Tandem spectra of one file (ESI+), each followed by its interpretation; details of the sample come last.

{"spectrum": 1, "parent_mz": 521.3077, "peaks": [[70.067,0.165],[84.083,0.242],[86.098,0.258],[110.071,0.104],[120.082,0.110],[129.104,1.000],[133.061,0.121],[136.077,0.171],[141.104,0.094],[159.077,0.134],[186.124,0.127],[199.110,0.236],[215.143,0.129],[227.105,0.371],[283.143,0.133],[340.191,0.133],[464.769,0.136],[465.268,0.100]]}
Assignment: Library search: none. No confident formula. Fragments with one fitting formula: 86.098 C5H12N+. Commonly read as 86.098 (leucine or isoleucine immonium), though other structures fit. Elutes at 3.7 min.

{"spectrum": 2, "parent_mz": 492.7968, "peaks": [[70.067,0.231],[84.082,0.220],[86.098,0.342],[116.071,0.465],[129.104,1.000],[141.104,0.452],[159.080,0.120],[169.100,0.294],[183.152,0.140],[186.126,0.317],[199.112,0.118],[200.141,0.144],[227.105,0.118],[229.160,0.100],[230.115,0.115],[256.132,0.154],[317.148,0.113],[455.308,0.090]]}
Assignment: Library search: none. No confident formula. Fragments with one fitting formula: 129.104 C6H13N2O+, 116.071 C5H10NO2+, 86.098 C5H12N+, 84.082 C5H10N+. Commonly read as 86.098 (leucine or isoleucine immonium), 84.082 (lysine or pipecolate immonium), though other structures fit. Elutes at 3.7 min.

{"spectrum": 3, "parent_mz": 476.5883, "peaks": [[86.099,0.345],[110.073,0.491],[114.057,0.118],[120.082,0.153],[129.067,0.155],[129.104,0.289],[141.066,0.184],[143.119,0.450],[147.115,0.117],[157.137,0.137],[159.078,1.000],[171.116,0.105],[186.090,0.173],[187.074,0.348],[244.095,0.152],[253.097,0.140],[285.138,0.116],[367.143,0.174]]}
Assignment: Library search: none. No confident formula. Elutes at 3.7 min.

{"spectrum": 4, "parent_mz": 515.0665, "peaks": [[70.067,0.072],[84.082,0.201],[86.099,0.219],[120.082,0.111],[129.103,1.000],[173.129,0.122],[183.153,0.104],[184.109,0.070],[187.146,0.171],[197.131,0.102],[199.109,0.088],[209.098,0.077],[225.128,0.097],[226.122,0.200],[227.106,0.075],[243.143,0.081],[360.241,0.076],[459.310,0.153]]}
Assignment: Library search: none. No confident formula. Fragments with one fitting formula: 129.103 C6H13N2O+, 84.082 C5H10N+. Commonly read as 84.082 (lysine or pipecolate immonium), though other structures fit. Elutes at 3.8 min.

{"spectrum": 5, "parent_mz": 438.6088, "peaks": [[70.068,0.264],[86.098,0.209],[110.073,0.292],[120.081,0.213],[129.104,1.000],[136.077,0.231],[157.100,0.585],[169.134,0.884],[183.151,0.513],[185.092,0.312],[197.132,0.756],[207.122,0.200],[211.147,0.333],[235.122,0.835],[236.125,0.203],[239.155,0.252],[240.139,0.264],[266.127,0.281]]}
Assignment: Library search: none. No confident formula. Fragments with one fitting formula: 129.104 C6H13N2O+, 86.098 C5H12N+. Commonly read as 86.098 (leucine or isoleucine immonium), though other structures fit. Elutes at 3.8 min.

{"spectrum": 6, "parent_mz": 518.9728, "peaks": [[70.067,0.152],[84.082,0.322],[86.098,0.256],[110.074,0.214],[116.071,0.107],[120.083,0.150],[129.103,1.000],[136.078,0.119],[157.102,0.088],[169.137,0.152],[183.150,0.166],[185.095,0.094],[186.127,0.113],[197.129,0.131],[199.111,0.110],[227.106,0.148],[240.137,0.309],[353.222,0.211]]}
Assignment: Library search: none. No confident formula. Fragments with one fitting formula: 129.103 C6H13N2O+, 116.071 C5H10NO2+, 86.098 C5H12N+. Commonly read as 86.098 (leucine or isoleucine immonium), though other structures fit. Elutes at 3.8 min.

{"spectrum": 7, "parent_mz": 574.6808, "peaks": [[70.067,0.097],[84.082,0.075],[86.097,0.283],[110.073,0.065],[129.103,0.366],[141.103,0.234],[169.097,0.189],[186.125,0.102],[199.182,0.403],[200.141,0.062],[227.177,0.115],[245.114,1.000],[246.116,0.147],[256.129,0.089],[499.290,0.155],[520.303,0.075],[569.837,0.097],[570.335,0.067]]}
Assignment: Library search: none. No confident formula. Fragments with one fitting formula: 86.097 C5H12N+, 84.082 C5H10N+. Commonly read as 86.097 (leucine or isoleucine immonium), though other structures fit. Elutes at 3.8 min.

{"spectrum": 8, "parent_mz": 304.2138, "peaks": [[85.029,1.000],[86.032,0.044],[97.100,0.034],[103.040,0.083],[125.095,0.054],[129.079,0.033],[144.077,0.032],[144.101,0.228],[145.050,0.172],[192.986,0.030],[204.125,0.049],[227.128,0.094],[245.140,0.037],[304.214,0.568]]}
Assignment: Probably CAR 8:0;O, C15H29NO5, as [M+H]+. Elutes at 3.8 min.
Fragment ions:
- 85.029 C4H5O2+
- 103.040 C4H7O3+
- 125.095 C8H13O+
- 144.101 C7H14NO2+
- 145.050 C6H9O4+
- 204.125 C9H18NO4+
- 227.128 C12H19O4+
- 304.214 precursor

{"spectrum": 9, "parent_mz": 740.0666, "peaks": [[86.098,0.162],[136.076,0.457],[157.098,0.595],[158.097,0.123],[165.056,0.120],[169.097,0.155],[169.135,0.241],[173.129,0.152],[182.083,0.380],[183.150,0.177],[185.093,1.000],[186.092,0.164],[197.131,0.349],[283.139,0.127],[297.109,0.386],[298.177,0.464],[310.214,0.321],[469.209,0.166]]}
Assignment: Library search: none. No confident formula. Fragments with one fitting formula: 86.098 C5H12N+. Commonly read as 86.098 (leucine or isoleucine immonium), though other structures fit. Elutes at 3.8 min.

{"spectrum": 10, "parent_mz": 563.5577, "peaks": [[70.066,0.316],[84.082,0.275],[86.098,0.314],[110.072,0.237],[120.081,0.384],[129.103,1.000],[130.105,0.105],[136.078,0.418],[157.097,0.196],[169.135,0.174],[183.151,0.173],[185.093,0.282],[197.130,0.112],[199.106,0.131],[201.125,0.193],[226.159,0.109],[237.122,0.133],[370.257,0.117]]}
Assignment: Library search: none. No confident formula. Fragments with one fitting formula: 86.098 C5H12N+, 84.082 C5H10N+, 70.066 C4H8N+. Commonly read as 86.098 (leucine or isoleucine immonium), 84.082 (lysine or pipecolate immonium), 70.066 (proline immonium), though other structures fit. Elutes at 3.8 min.

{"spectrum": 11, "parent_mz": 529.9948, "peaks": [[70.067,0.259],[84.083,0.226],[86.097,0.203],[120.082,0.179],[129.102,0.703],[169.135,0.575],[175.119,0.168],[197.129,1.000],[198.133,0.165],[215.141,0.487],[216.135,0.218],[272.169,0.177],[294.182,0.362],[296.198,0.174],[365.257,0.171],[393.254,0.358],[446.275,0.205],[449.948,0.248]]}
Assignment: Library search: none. No confident formula. Fragments with one fitting formula: 169.135 C9H17N2O+, 86.097 C5H12N+. Commonly read as 86.097 (leucine or isoleucine immonium), though other structures fit. Elutes at 3.8 min.

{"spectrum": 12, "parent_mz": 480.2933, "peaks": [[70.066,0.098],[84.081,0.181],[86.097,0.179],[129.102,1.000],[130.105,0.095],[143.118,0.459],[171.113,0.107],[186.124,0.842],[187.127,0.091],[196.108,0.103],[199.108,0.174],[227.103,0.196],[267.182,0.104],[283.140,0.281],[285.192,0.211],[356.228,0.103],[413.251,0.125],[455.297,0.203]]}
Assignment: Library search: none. No confident formula. Fragments with one fitting formula: 86.097 C5H12N+, 84.081 C5H10N+, 70.066 C4H8N+. Commonly read as 86.097 (leucine or isoleucine immonium), 84.081 (lysine or pipecolate immonium), though other structures fit. Elutes at 3.8 min.

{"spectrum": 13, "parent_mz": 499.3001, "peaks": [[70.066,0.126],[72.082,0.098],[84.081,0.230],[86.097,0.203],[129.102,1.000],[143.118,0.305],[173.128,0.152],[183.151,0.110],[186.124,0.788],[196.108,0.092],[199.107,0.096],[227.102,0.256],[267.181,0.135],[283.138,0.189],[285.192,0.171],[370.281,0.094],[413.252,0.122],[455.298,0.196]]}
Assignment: Tentative composition C21H39N8O6+. This spectrum alone may not be enough to confirm it. Elutes at 3.8 min.
Fragment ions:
- 70.066 C4H8N+
- 72.082 C4H10N+
- 84.081 C5H10N+
- 86.097 C5H12N+
- 129.102 C6H13N2O+
- 143.118 C7H15N2O+
- 173.128 C8H17N2O2+
- 186.124 C8H16N3O2+
- 196.108 C9H14N3O2+
- 199.107 C9H15N2O3+
- 370.281 C18H36N5O3+
- 413.252 C18H33N6O5+

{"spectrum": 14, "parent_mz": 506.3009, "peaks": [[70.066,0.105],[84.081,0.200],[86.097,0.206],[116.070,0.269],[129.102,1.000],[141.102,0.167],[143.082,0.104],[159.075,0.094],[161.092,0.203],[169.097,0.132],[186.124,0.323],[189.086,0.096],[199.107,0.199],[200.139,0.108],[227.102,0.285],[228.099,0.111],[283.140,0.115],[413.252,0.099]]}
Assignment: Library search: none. No confident formula. Fragments with one fitting formula: 116.070 C5H10NO2+, 86.097 C5H12N+, 84.081 C5H10N+, 70.066 C4H8N+. Commonly read as 86.097 (leucine or isoleucine immonium), 84.081 (lysine or pipecolate immonium), though other structures fit. Elutes at 3.8 min.

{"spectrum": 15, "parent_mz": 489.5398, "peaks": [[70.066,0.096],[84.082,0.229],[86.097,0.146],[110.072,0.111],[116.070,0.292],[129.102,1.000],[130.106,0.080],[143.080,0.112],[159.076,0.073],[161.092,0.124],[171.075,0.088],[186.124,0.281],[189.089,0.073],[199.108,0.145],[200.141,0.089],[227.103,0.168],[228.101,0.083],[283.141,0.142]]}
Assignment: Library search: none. No confident formula. Fragments with one fitting formula: 116.070 C5H10NO2+, 86.097 C5H12N+, 84.082 C5H10N+, 70.066 C4H8N+. Commonly read as 84.082 (lysine or pipecolate immonium), though other structures fit. Elutes at 3.8 min.

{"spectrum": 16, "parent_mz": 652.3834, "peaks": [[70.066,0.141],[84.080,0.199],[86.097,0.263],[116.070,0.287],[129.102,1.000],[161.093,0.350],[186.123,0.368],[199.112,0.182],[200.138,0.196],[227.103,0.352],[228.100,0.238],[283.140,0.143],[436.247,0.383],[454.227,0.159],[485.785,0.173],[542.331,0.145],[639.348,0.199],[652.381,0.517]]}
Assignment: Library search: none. No confident formula. Fragments with one fitting formula: 116.070 C5H10NO2+, 86.097 C5H12N+, 84.080 C5H10N+, 70.066 C4H8N+. Commonly read as 86.097 (leucine or isoleucine immonium), 84.080 (lysine or pipecolate immonium), though other structures fit. Elutes at 3.8 min.

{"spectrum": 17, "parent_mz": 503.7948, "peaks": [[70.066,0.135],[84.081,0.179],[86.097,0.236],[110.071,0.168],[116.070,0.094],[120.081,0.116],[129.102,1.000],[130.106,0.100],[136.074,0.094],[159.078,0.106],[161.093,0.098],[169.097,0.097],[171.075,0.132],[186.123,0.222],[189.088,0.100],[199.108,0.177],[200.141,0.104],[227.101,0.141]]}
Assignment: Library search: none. No confident formula. Fragments with one fitting formula: 116.070 C5H10NO2+, 86.097 C5H12N+, 84.081 C5H10N+, 70.066 C4H8N+. Commonly read as 86.097 (leucine or isoleucine immonium), 84.081 (lysine or pipecolate immonium), though other structures fit. Elutes at 3.8 min.

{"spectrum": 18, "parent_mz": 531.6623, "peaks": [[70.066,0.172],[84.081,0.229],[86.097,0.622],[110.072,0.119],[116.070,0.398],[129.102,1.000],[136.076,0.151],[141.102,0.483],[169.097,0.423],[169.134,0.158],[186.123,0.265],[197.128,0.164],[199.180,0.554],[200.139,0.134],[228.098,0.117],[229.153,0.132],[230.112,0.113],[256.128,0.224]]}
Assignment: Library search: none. No confident formula. Fragments with one fitting formula: 116.070 C5H10NO2+, 86.097 C5H12N+, 84.081 C5H10N+, 70.066 C4H8N+. Commonly read as 86.097 (leucine or isoleucine immonium), 84.081 (lysine or pipecolate immonium), 70.066 (proline immonium), though other structures fit. Elutes at 3.9 min.

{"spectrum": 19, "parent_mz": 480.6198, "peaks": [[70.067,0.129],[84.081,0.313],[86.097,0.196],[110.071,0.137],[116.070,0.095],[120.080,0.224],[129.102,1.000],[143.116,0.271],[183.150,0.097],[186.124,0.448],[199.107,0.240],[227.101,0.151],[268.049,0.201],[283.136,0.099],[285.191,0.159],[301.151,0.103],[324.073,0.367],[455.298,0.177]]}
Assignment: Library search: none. No confident formula. Fragments with one fitting formula: 116.070 C5H10NO2+, 86.097 C5H12N+, 84.081 C5H10N+. Commonly read as 86.097 (leucine or isoleucine immonium), 84.081 (lysine or pipecolate immonium), though other structures fit. Elutes at 3.9 min.

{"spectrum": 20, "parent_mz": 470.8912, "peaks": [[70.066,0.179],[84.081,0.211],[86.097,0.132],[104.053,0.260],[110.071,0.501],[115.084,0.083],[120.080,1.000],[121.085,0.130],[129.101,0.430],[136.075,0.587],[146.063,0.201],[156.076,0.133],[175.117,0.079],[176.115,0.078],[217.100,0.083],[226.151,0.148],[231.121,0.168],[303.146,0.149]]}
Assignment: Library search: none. No confident formula. Fragments with one fitting formula: 115.084 C5H11N2O+, 86.097 C5H12N+, 84.081 C5H10N+, 70.066 C4H8N+. Commonly read as 84.081 (lysine or pipecolate immonium), 70.066 (proline immonium), though other structures fit. Elutes at 3.9 min.

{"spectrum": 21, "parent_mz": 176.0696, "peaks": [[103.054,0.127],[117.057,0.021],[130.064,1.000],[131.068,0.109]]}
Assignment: Likely Indole-3-acetic acid, O=C(O)Cc1c[nH]c2ccccc12 (C10H9NO2, [M+H]+). Class: Indoles and derivatives. Elutes at 3.9 min.
Possible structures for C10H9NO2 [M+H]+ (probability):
- Indole-3-acetic acid, O=C(O)Cc1c[nH]c2ccccc12 71%
- something else 29%
Fragment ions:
- 103.054 C8H7+
- 130.064 C9H8N+ indolylmethyl (quinolinium)

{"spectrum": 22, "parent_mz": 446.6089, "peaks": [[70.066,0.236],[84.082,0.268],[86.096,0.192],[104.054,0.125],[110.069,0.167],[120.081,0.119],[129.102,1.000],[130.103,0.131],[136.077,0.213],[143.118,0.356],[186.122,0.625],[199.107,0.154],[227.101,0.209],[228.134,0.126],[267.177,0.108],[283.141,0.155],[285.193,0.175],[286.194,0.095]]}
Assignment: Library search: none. No confident formula. Fragments with one fitting formula: 86.096 C5H12N+, 84.082 C5H10N+, 70.066 C4H8N+. Commonly read as 86.096 (leucine or isoleucine immonium), 84.082 (lysine or pipecolate immonium), 70.066 (proline immonium), though other structures fit. Elutes at 3.9 min.

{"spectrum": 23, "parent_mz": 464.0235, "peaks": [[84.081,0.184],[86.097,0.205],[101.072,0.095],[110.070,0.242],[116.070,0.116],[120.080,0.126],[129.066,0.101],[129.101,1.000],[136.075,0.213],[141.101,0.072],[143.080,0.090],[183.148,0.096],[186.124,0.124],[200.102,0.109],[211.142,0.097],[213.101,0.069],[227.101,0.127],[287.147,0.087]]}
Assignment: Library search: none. No confident formula. Fragments with one fitting formula: 116.070 C5H10NO2+, 101.072 C4H9N2O+, 86.097 C5H12N+, 84.081 C5H10N+. Commonly read as 86.097 (leucine or isoleucine immonium), 84.081 (lysine or pipecolate immonium), though other structures fit. Elutes at 3.9 min.

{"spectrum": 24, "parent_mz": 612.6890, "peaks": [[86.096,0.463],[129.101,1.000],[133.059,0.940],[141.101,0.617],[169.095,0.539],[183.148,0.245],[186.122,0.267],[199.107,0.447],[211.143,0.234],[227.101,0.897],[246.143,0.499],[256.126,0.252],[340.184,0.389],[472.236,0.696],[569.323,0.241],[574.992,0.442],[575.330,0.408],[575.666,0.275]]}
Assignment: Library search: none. No confident formula. Fragments with one fitting formula: 86.096 C5H12N+. Commonly read as 86.096 (leucine or isoleucine immonium), though other structures fit. Elutes at 3.9 min.

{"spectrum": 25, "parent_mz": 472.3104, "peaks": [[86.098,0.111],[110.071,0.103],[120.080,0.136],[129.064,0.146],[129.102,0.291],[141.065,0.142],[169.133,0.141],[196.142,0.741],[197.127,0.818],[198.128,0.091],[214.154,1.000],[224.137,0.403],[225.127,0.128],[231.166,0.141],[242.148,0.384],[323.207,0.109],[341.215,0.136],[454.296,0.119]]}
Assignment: Ion C22H42N5O6+, likely [M+H]+ of C22H41N5O6; structure open. Class: Carboxylic acids and derivatives. Elutes at 3.9 min.
Fragment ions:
- 86.098 C5H12N+
- 110.071 C5H8N3+
- 120.080 C8H10N+
- 129.064 C5H9N2O2+
- 129.102 C6H13N2O+
- 141.065 C6H9N2O2+
- 169.133 C9H17N2O+
- 196.142 C10H18N3O+
- 197.127 C10H17N2O2+
- 214.154 C10H20N3O2+
- 224.137 C11H18N3O2+
- 225.127 C16H17O+
- 242.148 C11H20N3O3+
- 341.215 C16H29N4O4+
- 454.296 C22H40N5O5+

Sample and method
Source given for the study: food metagenome
Acquired on: maXis
Material: Chuck_roast_raw
Data set: Qemistree Food data set with inputs
Keywords: food, metabolome, Global FoodOmics
Accession: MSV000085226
